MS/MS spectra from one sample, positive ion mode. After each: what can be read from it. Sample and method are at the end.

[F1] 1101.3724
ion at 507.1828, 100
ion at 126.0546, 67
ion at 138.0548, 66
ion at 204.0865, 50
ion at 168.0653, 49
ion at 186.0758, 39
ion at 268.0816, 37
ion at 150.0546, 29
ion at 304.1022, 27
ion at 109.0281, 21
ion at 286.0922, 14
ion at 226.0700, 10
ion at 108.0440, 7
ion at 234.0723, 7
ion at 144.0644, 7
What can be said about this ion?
Fragments with one fitting formula: 168.0653 C8H10NO3+, 138.0548 C7H8NO2+, 126.0546 C6H8NO2+, 109.0281 C6H5O2+, 108.0440 C6H6NO+. Formula: undetermined. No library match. Eluted at 2.5 min.

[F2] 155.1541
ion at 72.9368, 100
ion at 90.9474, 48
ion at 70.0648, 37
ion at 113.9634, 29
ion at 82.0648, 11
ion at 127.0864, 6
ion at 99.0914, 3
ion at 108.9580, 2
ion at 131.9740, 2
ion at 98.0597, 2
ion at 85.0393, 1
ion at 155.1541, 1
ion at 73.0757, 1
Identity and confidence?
Ion formula probably C9H19N2+. Possibly formed in the source. Some main peaks are unassigned, so the spectrum may be mixed. Eluted at 2.5 min.

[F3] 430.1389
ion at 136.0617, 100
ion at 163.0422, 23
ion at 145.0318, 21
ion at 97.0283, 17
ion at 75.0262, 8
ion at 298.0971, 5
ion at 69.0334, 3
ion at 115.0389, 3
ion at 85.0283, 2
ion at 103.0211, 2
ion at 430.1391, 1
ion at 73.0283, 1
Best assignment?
Ion C16H24N5O7S+, likely [M+H]+ of C16H23N5O7S; structure open. (p = 0.89). Eluted at 2.4 min.
Peak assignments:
  m/z 430.1391 C16H24N5O7S+ (precursor)
  m/z 163.0422 C6H11O3S+
  m/z 145.0318 C6H9O2S+
  m/z 136.0617 C5H6N5+
  m/z 97.0283 C5H5O2+
  m/z 75.0262 C3H7S+
Candidates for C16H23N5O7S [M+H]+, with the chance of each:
  CSCC1OC(n2cnc3c(NC4OC(CO)C(O)C4O)ncnc32)C(O)C1O (in silico): 20%
  other: 80%

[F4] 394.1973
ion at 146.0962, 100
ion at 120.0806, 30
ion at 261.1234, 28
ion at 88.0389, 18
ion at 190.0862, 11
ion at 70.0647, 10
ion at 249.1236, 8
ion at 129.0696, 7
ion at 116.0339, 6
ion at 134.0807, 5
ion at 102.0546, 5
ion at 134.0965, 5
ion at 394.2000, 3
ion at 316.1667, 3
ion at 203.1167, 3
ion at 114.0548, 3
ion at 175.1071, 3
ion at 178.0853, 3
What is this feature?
Ion formula probably C19H28N3O6+. (p = 0.51). Eluted at 2.5 min.
Peak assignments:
  m/z 394.2000 C19H28N3O6+ (precursor)
  m/z 261.1234 C14H17N2O3+
  m/z 249.1236 C13H17N2O3+
  m/z 190.0862 C11H12NO2+
  m/z 146.0962 C10H12N+
  m/z 134.0965 C9H12N+
  m/z 134.0807 C5H12NO3+
  m/z 129.0696 C10H9+
  m/z 120.0806 C8H10N+
  m/z 116.0339 C4H6NO3+
  m/z 102.0546 C4H8NO2+
  m/z 88.0389 C3H6NO2+
  m/z 70.0647 C4H8N+

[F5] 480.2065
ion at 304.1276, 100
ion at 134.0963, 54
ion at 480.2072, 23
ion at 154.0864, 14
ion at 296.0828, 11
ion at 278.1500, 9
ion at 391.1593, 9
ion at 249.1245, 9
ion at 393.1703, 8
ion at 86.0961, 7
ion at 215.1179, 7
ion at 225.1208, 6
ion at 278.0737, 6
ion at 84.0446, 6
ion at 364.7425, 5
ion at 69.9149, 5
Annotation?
Fragments with one fitting formula: 154.0864 C8H12NO2+, 134.0963 C9H12N+, 86.0961 C5H12N+, 84.0446 C4H6NO+. Formula: undetermined. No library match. Eluted at 2.5 min.

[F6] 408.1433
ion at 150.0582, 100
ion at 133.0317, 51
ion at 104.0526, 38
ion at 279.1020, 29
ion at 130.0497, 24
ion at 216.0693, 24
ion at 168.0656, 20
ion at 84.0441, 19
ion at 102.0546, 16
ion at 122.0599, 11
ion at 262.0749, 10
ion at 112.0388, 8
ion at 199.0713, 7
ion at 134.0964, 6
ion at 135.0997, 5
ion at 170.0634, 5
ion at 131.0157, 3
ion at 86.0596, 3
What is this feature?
Tentatively gamma-Glutamyl-gamma-glutamyl-methionine, CSCCC(NC(=O)CCC(NC(=O)CCC(N)C(=O)O)C(=O)O)C(=O)O (C15H25N3O8S, [M+H]+). (p = 0.53). Eluted at 2.6 min.
Peak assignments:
  m/z 279.1020 C13H17N3O2S+•
  m/z 216.0693 C9H14NO3S+
  m/z 199.0713 C8H11N2O4+
  m/z 170.0634 C8H12NOS+
  m/z 168.0656 C8H10NO3+
  m/z 150.0582 C5H12NO2S+
  m/z 134.0964 C9H12N+
  m/z 133.0317 C5H9O2S+
  m/z 130.0497 C5H8NO3+
  m/z 122.0599 C7H8NO+
  m/z 112.0388 C5H6NO2+
  m/z 104.0526 C4H10NS+
  m/z 102.0546 C4H8NO2+
  m/z 84.0441 C4H6NO+
Candidates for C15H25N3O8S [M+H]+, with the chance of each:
  gamma-Glutamyl-gamma-glutamyl-methionine, CSCCC(NC(=O)CCC(NC(=O)CCC(N)C(=O)O)C(=O)O)C(=O)O: 53%
  other: 47%

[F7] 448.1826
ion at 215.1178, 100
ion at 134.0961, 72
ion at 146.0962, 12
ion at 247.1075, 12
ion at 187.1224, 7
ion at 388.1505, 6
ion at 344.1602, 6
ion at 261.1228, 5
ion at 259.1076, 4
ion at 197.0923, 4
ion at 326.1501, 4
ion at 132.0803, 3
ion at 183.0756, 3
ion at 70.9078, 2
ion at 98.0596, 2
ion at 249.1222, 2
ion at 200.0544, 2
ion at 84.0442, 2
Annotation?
Fragments with one fitting formula: 146.0962 C10H12N+, 134.0961 C9H12N+. Formula: undetermined. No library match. Eluted at 2.6 min.

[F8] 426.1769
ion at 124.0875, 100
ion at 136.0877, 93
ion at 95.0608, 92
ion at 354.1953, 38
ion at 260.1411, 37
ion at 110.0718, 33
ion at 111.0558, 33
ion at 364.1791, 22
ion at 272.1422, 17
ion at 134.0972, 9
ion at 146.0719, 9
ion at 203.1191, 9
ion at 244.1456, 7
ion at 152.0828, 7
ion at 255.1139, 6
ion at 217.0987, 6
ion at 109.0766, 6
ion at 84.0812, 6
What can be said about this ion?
Ion C21H24N5O5+, likely [M+H]+ of C21H23N5O5; structure open. (p = 0.78). Eluted at 2.5 min.
Peak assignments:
  m/z 146.0719 C8H8N3+
  m/z 136.0877 C9H12O+•
  m/z 124.0875 C6H10N3+
  m/z 111.0558 C5H7N2O+
  m/z 110.0718 C5H8N3+
  m/z 109.0766 C6H9N2+
  m/z 95.0608 C5H7N2+
  m/z 84.0812 C5H10N+

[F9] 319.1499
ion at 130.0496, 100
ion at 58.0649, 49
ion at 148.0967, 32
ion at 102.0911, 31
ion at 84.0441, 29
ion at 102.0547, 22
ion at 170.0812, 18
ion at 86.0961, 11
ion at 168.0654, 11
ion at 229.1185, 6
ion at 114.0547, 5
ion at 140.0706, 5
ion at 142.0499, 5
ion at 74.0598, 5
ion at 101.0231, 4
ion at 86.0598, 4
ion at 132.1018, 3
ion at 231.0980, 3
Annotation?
Ion C13H23N2O7+, likely [M+H]+ of C13H22N2O7; structure open. (p = 0.88). Eluted at 2.5 min.
Peak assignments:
  m/z 229.1185 C10H17N2O4+ (loss of C3H6O3)
  m/z 170.0812 C8H12NO3+
  m/z 168.0654 C8H10NO3+
  m/z 148.0967 C6H14NO3+
  m/z 142.0499 C6H8NO3+
  m/z 140.0706 C7H10NO2+
  m/z 130.0496 C5H8NO3+
  m/z 114.0547 C5H8NO2+
  m/z 102.0911 C5H12NO+
  m/z 102.0547 C4H8NO2+
  m/z 86.0961 C5H12N+
  m/z 84.0441 C4H6NO+
  m/z 74.0598 C3H8NO+
  m/z 58.0649 C3H8N+

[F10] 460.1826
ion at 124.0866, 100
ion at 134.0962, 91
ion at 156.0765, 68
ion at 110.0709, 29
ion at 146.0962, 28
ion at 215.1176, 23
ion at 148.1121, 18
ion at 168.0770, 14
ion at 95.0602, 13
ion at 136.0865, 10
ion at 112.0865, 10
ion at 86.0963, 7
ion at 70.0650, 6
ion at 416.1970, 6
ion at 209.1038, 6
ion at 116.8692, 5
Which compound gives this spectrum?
Tentative formulas, best first: C21H26N5O7+ (score 0.57, explains 94%). If right, neutral C21H25N5O7, [M+H]+. Assuming C21H26N5O7+: peaks explained: 215.1176 C13H15N2O+, 168.0770 C7H10N3O2+, 156.0765 C6H10N3O2+, 148.1121 C10H14N+, 146.0962 C10H12N+, 136.0865 C7H10N3+, 134.0962 C9H12N+, 124.0866 C6H10N3+, 112.0865 C5H10N3+, 110.0709 C5H8N3+, 95.0602 C5H7N2+, 86.0963 C5H12N+, 70.0650 C4H8N+. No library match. Eluted at 2.5 min.

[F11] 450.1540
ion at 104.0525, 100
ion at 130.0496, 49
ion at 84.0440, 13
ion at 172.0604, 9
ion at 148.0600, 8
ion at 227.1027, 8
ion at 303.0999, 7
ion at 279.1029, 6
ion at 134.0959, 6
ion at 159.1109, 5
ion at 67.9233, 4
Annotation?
Fragments with one fitting formula: 148.0600 C5H10NO4+, 134.0959 C9H12N+, 130.0496 C5H8NO3+, 84.0440 C4H6NO+. Tentative formulas, best first: C17H28N3O9S+ (score 0.36, explains 89%). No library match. Eluted at 2.4 min.

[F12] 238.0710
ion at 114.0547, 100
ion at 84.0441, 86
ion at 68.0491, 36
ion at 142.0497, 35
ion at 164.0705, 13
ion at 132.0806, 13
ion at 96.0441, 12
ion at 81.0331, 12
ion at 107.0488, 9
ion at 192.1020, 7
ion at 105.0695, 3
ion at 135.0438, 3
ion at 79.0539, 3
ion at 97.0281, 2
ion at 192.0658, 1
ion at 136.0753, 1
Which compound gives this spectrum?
Tentatively O=C(CN1C(=O)CCC1C(=O)O)c1ccco1 (C11H11NO5, [M+H]+). Class: Carboxylic acids and derivatives. (p = 0.53). Eluted at 2.5 min.
Peak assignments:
  m/z 164.0705 C9H10NO2+ (loss of C2H2O3)
  m/z 142.0497 C6H8NO3+ (loss of C5H4O2)
  m/z 132.0806 C9H10N+
  m/z 114.0547 C5H8NO2+
  m/z 107.0488 C7H7O+
  m/z 96.0441 C5H6NO+
  m/z 84.0441 C4H6NO+
  m/z 81.0331 C5H5O+
  m/z 68.0491 C4H6N+
Candidates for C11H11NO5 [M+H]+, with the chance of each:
  O=C(CN1C(=O)CCC1C(=O)O)c1ccco1: 53%
  other: 47%

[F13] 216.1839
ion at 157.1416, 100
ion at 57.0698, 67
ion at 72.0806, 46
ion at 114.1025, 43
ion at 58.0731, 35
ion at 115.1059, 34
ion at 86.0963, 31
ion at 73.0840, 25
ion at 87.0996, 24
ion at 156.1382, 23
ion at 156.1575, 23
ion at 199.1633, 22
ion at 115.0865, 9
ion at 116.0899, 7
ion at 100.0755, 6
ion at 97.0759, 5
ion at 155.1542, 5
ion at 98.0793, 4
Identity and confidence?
Fragments with one fitting formula: 156.1382 C9H18NO+, 155.1542 C9H19N2+. Formula: undetermined. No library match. Eluted at 2.5 min.

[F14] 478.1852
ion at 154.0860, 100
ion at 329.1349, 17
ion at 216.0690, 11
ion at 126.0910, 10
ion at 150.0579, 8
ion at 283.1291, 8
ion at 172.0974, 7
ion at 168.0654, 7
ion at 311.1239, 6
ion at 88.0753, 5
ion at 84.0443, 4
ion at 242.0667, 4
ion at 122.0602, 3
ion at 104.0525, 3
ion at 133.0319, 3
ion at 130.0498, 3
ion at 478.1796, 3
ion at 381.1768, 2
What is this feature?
Fragments with one fitting formula: 168.0654 C8H10NO3+, 154.0860 C8H12NO2+, 126.0910 C7H12NO+. Tentative formulas, best first: C19H32N3O9S+ (score 0.43, explains 89%). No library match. Eluted at 2.5 min.

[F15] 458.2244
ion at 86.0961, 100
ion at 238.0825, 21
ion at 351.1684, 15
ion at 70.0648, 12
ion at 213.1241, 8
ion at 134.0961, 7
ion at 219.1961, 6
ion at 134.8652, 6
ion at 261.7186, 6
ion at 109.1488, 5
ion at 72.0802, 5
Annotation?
Fragments with one fitting formula: 134.0961 C9H12N+, 86.0961 C5H12N+, 72.0802 C4H10N+, 70.0648 C4H8N+. Formula: undetermined. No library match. Eluted at 2.5 min.

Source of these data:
Source: Amycolatopsis japonicum
Mass spectrometer: Orbitrap ID-X
Study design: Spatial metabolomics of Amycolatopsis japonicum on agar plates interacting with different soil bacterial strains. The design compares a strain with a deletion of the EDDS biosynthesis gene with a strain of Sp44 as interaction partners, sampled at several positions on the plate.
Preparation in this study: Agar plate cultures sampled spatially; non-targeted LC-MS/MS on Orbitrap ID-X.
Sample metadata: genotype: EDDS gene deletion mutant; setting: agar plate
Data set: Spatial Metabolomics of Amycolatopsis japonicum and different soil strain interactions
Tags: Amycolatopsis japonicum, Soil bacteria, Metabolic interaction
